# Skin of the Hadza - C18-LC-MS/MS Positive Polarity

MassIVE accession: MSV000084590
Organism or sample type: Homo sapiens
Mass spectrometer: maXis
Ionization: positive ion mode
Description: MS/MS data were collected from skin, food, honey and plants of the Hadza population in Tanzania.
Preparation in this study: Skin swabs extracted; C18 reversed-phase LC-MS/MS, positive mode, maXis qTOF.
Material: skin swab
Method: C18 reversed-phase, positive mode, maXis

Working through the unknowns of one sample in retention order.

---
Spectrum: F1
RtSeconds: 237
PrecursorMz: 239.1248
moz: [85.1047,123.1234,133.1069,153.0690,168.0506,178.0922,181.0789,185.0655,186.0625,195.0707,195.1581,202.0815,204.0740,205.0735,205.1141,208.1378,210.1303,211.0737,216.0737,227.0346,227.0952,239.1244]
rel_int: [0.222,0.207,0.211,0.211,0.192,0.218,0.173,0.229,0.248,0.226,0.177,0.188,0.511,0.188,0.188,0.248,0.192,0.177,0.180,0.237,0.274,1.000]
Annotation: Ion formula probably C11H20NaO4+. Another ion of the same compound would help confirm this. Some main peaks are unassigned, so the spectrum may be mixed.

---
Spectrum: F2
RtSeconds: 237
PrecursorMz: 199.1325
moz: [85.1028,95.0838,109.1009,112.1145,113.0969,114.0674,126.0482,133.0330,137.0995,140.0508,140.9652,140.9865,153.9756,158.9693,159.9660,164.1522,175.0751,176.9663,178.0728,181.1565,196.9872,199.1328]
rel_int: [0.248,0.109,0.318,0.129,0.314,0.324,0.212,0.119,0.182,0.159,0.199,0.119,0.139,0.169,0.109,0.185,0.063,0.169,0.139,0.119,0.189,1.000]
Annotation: Ion formula probably C11H19O3+. A better scan would help confirm this.

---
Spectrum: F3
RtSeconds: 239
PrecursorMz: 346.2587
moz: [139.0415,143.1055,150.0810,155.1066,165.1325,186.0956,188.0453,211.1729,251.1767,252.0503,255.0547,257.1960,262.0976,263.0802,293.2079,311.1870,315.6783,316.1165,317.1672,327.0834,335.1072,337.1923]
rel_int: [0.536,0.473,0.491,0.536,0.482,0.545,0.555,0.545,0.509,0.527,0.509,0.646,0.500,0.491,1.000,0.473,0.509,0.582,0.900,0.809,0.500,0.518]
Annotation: Ion formula probably C18H36NO5+. This spectrum alone may not be enough to confirm it. Some main peaks are unassigned, so the spectrum may be mixed.

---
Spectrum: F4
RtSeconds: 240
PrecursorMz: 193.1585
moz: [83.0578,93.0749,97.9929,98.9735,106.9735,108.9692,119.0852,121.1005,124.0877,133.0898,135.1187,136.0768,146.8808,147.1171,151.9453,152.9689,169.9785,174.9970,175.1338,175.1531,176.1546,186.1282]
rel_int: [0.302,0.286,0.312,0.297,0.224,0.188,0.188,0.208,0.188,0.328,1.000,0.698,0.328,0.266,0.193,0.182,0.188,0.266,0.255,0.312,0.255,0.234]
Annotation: Mass differences fit C2H6O to 147.1171. Fragments with one fitting formula: 147.1171 C11H15+. No formula scored well. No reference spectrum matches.

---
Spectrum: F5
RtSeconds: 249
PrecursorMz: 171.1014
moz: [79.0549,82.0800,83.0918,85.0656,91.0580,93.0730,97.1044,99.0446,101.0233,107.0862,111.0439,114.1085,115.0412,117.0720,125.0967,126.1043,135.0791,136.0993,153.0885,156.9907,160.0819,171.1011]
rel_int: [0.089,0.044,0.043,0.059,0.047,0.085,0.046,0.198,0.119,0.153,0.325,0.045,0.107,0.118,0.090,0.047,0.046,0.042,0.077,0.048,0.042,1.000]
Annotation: Mass differences fit 2 H2O to 135.0791, CH2O2 to 125.0967, CH2O2 + H2O to 107.0862. Ion formula C9H15O3+; adduct and structure open. A better scan would help confirm this.

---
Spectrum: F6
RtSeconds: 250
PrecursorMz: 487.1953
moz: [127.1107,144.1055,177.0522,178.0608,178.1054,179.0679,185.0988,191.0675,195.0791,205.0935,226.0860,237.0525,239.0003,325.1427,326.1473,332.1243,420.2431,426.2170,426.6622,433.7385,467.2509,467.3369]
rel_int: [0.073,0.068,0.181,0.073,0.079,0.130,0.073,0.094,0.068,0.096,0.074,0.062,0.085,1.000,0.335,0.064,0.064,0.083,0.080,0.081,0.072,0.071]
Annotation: Mass differences fit C6H10O5 to 325.1427. Ion formula probably C24H32NaO9+.

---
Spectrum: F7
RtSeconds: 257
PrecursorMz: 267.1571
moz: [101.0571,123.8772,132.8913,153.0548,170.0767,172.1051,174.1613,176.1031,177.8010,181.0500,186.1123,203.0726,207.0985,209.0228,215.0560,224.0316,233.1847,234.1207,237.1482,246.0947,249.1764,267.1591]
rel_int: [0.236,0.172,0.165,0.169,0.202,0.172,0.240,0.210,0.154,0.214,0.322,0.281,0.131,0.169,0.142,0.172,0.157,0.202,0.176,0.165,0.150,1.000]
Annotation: Fragments with one fitting formula: 174.1613 C8H20N3O+. No formula scored well. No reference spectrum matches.

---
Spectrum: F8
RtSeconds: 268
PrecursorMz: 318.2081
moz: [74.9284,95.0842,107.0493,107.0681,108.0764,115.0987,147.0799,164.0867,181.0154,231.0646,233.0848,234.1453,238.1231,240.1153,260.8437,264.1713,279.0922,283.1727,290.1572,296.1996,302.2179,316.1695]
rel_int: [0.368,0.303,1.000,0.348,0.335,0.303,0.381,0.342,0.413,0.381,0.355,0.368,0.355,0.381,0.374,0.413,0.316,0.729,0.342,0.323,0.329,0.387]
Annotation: Mass differences fit H2O + NH3 to 283.1727. Ion formula probably C19H28NO3+. Some main peaks are unassigned, so the spectrum may be mixed.

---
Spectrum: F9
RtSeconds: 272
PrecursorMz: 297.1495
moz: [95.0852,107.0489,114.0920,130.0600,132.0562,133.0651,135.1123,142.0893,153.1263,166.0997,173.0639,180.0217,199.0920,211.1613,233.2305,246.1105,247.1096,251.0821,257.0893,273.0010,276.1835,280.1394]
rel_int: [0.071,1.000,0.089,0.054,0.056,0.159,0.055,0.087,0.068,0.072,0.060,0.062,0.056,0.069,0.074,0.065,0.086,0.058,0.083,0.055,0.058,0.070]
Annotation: Likely formula C19H20O3 ([M+H]+, ion C19H21O3+).
Structure candidates for C19H20O3 [M+H]+, most likely first: Platyphyllenone, O=C(C=CCCc1ccc(O)cc1)CCc1ccc(O)cc1, p=0.21; something else, p=0.79

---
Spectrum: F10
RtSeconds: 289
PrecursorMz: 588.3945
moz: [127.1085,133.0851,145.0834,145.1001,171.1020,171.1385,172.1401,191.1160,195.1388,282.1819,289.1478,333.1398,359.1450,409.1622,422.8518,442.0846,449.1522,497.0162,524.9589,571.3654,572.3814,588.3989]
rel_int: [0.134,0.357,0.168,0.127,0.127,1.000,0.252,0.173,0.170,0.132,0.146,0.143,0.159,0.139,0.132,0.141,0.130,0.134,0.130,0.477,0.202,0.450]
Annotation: Mass differences fit NH3 to 571.3654. No formula scored well. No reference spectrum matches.

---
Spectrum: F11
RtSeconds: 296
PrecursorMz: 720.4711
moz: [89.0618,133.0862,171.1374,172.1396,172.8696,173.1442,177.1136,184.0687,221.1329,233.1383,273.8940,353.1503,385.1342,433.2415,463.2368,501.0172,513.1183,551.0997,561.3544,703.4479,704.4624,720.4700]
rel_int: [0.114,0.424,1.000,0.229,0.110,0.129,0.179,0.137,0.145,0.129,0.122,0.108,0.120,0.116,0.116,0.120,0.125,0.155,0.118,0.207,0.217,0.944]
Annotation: Mass differences fit NH3 to 703.4479. No formula scored well. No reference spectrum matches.

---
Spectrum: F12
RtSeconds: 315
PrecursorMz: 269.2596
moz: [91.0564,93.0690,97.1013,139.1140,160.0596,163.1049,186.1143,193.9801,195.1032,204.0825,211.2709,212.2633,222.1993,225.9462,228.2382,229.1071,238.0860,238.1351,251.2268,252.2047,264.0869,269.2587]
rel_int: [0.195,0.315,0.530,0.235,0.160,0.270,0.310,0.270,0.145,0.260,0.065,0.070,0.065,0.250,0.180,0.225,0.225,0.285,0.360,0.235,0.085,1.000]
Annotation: Fragments with one fitting formula: 97.1013 C7H13+. Tentative formulas, best first: C16H33N2O+ 0.08. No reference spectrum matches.

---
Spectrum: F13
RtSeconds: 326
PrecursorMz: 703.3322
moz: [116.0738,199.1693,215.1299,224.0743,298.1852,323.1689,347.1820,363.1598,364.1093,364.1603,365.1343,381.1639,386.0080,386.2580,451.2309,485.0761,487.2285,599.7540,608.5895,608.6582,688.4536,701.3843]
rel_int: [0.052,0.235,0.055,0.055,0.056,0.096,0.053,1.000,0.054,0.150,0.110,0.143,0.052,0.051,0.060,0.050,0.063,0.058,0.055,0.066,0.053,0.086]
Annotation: Tentative formulas, best first: C39H45F2N4O6+ 0.84. Top candidate: [M+H]+ of C39H44F2N4O6. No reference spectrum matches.

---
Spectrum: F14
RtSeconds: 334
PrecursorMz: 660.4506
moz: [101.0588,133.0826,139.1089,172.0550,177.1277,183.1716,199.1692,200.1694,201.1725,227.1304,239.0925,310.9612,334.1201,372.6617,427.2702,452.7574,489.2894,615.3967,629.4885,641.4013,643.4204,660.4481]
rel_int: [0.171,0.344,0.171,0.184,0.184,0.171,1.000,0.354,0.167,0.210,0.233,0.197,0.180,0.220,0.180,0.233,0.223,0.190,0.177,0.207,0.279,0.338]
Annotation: Mass differences fit NH3 to 643.4204, C2H7N to 615.3967. No formula scored well. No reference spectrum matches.

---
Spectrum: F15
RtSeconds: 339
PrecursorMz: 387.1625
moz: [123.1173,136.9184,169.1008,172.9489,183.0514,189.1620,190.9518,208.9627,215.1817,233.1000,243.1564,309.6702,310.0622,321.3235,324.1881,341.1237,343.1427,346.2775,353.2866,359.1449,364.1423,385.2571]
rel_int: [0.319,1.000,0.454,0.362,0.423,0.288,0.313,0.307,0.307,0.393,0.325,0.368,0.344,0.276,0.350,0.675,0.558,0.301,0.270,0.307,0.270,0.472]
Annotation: Fragments with one fitting formula: 123.1173 C9H15+. No formula scored well. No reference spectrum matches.

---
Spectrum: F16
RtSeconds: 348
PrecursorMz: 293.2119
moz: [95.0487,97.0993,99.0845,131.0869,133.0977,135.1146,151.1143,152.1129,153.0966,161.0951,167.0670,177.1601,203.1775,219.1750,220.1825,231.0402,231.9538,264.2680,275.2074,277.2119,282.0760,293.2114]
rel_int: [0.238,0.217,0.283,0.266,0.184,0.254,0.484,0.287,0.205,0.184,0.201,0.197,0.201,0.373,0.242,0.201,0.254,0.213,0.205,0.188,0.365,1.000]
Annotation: Ion formula probably C18H29O3+. Some main peaks are unassigned, so the spectrum may be mixed.

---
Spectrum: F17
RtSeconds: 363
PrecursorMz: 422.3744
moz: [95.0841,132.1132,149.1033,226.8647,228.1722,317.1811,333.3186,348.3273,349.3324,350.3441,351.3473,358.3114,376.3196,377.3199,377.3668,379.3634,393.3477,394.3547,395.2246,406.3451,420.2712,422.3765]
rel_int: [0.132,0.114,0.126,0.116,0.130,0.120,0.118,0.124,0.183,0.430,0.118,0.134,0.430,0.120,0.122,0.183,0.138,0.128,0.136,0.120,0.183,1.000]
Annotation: Fragments with one fitting formula: 132.1132 C5H14N3O+. Tentative formulas, best first: C25H48N3O2+ 0.19. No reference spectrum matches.

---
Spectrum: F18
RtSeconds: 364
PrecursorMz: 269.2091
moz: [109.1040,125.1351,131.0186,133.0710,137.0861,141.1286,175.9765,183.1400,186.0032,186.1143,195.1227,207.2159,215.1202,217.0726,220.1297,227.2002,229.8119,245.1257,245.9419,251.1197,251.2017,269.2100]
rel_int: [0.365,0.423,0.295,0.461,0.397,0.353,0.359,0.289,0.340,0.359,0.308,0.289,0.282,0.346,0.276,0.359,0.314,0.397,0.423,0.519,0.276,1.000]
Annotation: No formula scored well. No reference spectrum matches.

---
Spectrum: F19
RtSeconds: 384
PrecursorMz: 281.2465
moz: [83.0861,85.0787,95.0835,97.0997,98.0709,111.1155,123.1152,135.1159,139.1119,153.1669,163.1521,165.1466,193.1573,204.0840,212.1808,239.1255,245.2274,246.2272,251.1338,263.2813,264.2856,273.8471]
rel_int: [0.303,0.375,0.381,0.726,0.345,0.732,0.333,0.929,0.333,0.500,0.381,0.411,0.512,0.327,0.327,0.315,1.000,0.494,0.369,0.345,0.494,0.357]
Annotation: Ion formula probably C18H33O2+. Some main peaks are unassigned, so the spectrum may be mixed.

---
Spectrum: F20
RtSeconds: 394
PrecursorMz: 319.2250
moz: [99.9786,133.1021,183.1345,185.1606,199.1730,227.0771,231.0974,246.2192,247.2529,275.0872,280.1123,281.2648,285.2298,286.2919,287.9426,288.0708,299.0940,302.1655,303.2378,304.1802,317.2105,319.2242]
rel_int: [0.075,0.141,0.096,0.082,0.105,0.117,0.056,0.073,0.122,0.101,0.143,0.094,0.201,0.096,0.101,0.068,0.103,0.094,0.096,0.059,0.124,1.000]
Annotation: Ion formula C18H32NaO3+; adduct and structure open. Another ion of the same compound would help confirm this.

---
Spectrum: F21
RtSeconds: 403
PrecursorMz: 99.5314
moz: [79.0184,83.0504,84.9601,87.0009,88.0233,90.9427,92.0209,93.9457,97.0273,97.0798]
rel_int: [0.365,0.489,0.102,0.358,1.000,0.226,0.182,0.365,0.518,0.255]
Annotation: No formula scored well. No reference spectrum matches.

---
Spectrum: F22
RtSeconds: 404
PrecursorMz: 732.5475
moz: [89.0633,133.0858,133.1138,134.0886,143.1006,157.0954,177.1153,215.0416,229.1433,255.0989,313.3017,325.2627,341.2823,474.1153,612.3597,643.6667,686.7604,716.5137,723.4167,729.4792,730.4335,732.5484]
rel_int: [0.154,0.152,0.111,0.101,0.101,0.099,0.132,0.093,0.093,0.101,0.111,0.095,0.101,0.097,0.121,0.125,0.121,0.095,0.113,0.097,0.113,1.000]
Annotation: Ion formula probably C36H78NO13+.
